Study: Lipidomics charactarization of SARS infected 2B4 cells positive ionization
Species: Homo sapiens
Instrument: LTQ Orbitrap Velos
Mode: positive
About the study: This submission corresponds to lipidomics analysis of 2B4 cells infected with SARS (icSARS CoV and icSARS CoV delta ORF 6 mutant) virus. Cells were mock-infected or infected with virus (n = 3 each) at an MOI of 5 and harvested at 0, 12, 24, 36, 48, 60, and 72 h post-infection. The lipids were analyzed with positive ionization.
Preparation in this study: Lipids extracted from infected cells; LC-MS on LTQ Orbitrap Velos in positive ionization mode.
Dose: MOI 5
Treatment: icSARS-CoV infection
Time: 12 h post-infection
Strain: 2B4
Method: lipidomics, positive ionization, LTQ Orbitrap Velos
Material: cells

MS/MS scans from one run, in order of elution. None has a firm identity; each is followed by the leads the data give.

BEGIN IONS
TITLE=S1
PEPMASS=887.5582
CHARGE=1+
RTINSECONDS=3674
627.5535 100 C38H75O6+
282.9604 53
605.5524 25
341.3773 6 C23H49O+
869.6080 5
645.5372 4 C39H74NaO5+
END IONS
Best ion formula, uncertain: C45H85NaO13P+. This scan alone may not settle the call. Estimated probability 0.68.

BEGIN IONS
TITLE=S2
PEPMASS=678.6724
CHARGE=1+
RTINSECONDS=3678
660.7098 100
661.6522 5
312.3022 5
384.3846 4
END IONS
Composition C44H88NO3+; not identified further. This scan alone may not settle the call. Some main peaks are unassigned, so the spectrum may be mixed.

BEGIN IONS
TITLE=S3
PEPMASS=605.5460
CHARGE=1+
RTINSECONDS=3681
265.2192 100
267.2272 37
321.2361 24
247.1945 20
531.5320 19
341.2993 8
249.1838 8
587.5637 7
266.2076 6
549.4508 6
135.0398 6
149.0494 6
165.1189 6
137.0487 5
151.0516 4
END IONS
Composition C39H73O4+; not identified further. This scan alone may not settle the call.

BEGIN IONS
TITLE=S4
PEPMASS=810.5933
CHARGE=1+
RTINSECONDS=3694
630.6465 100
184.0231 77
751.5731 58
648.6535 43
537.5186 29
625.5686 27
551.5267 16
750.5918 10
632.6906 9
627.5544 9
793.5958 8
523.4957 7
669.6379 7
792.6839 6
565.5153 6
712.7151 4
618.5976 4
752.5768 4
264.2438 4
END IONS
Best ion formula, uncertain: C46H85NO8P+. This scan alone may not settle the call. Some main peaks are unassigned, so the spectrum may be mixed.

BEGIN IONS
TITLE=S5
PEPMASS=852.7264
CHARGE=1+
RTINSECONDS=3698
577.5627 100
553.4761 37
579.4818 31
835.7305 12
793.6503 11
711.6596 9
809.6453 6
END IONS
Best ion formula, uncertain: C51H98NO8+. This scan alone may not settle the call.

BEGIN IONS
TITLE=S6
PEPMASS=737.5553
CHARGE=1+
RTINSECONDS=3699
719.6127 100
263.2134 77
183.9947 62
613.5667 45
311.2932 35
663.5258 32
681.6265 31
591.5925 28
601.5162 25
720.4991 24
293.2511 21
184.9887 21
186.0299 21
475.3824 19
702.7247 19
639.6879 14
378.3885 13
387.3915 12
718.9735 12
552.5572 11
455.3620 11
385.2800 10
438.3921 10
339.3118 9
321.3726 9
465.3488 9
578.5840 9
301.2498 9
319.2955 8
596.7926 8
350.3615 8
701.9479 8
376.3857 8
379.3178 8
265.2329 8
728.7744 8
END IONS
Best ion formula, uncertain: C42H78N2O6P+. This scan alone may not settle the call.

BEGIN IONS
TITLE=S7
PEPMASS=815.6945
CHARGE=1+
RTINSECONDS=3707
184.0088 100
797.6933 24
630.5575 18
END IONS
Best ion formula, uncertain: C47H96N2O6P+. This scan alone may not settle the call.

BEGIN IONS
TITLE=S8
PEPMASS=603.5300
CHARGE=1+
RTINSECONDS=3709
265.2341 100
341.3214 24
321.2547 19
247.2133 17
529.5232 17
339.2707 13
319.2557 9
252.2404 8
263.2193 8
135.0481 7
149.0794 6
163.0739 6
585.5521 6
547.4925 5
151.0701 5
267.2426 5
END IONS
Composition C39H71O4+; not identified further. This scan alone may not settle the call.

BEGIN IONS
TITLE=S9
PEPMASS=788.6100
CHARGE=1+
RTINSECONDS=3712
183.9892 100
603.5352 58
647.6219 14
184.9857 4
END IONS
Best ion formula, uncertain: C44H87NO8P+. This scan alone may not settle the call.

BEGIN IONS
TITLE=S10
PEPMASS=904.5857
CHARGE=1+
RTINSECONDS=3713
845.6439 100
605.5883 85 C43H75N+•
184.0284 48 C8H9O3P+•
887.8115 41
768.5106 38
603.5573 34
763.7001 24
819.6729 23
629.6464 23
886.7437 18
604.5184 16
844.7137 12
582.5279 12
577.5486 9
644.2627 9
583.5803 9 C41H75O+
861.7812 9
287.0690 7 C19H11O3+
769.2960 6
631.5305 6
579.4823 6
602.4668 5 C37H65NO3P+
638.3575 5
846.6785 5
721.7368 5
606.5330 5
552.3982 4 C28H59NO7P+
607.7952 4
END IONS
Best ion formula, uncertain: C47H87NO13P+. Estimated probability 0.58.

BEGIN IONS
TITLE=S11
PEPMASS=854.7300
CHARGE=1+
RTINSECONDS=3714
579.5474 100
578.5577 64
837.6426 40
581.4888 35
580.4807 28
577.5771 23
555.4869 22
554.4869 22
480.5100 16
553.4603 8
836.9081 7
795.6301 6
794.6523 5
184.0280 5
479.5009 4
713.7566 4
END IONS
Best ion formula, uncertain: C51H98NO8+. The selected precursor is its M+2 isotope peak.

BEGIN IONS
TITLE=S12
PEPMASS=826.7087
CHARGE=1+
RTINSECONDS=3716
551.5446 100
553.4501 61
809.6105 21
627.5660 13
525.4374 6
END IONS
Composition C49H96NO8+; not identified further. This scan alone may not settle the call.

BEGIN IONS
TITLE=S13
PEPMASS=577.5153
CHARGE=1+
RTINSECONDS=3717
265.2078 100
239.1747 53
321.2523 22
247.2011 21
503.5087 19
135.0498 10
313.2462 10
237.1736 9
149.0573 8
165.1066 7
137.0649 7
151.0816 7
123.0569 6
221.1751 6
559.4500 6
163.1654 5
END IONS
Best ion formula, uncertain: C37H69O4+. This scan alone may not settle the call.

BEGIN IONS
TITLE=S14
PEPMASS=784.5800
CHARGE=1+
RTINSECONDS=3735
183.9946 100
725.5276 49
724.4685 12
392.2940 8 C27H38NO+
643.6666 8
601.5593 7
599.5955 7 C38H79O4+
767.5656 7
766.5687 6 C44H81NO7P+
184.9338 5
390.4159 5
446.3652 4
741.4618 4
END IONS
Ion C44H83NO8P+, likely [M+H]+ of C44H82NO8P; structure open. Class: Glycerophospholipids. This scan alone may not settle the call. Estimated probability 0.80.

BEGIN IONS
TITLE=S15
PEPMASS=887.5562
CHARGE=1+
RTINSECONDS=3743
627.5494 100 C45H71O+
282.9853 52
605.6648 19
612.6127 16
870.7709 11
603.3078 5
611.6323 4
END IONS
Tentatively the lipid PI 38:4 (C47H83O13P, [M+H]+). This scan alone may not settle the call. Estimated probability 0.67.
